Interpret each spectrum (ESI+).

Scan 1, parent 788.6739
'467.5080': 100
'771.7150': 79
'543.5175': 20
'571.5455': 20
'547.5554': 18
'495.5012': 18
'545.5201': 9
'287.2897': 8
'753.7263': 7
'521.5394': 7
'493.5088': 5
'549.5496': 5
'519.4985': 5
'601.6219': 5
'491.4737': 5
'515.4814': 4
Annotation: Tentative composition C49H90NO6+. RT = 25.9 min

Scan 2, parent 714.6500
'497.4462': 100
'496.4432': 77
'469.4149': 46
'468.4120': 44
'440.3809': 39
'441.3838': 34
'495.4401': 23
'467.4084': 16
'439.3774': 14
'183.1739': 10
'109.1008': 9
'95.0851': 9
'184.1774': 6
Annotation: Tentative composition C43H86NO6+. What was isolated is the M+2 isotope of that ion. RT = 26.0 min

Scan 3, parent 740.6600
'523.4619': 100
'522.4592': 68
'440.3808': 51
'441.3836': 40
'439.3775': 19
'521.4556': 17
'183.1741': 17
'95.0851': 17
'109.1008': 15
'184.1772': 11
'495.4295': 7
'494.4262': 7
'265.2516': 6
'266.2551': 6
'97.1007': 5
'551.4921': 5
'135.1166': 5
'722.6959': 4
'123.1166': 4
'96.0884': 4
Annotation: Fragments with one fitting formula: 109.1008 C8H13+, 97.1007 C7H13+, 95.0851 C7H11+. Formula: undetermined. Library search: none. RT = 26.0 min

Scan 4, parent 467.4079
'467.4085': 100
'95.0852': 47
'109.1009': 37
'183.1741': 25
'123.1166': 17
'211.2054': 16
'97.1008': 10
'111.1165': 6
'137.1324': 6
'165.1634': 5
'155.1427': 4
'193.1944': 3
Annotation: Tentative composition C29H55O4+. Class: Glycerolipids. RT = 26.0 min.
Annotated peaks: 95.0852 C7H11+; 97.1008 C7H13+; 109.1009 C8H13+; 111.1165 C8H15+; 123.1166 C9H15+; 137.1324 C10H17+; 155.1427 C10H19O+; 165.1634 C12H21+; 183.1741 C12H23O+; 193.1944 C14H25+; 211.2054 C14H27O+; 467.4085 precursor

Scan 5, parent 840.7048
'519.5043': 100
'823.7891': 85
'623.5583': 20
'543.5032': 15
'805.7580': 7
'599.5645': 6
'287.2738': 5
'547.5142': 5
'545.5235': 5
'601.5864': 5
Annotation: Tentative composition C53H94NO6+. RT = 26.0 min

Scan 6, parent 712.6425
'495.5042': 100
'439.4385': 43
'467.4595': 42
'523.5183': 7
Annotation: Tentative composition C43H86NO6+. This scan alone may not settle the call. RT = 26.1 min

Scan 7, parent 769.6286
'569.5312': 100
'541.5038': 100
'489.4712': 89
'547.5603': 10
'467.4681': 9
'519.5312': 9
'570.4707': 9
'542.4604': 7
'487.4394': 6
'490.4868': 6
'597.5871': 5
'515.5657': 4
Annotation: Composition C47H86NaO6+; not identified further. This scan alone may not settle the call. RT = 26.1 min

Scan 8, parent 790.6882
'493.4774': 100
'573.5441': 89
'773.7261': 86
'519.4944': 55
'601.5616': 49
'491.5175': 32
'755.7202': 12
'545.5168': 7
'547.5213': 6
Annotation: Composition C49H92NO6+; not identified further. This scan alone may not settle the call. RT = 26.1 min

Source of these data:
Organism: Homo sapiens
MS platform: LTQ Velos ETD
Clinical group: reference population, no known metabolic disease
Method: LC-MS/MS lipidomics positive mode
Material: blood plasma
Dataset: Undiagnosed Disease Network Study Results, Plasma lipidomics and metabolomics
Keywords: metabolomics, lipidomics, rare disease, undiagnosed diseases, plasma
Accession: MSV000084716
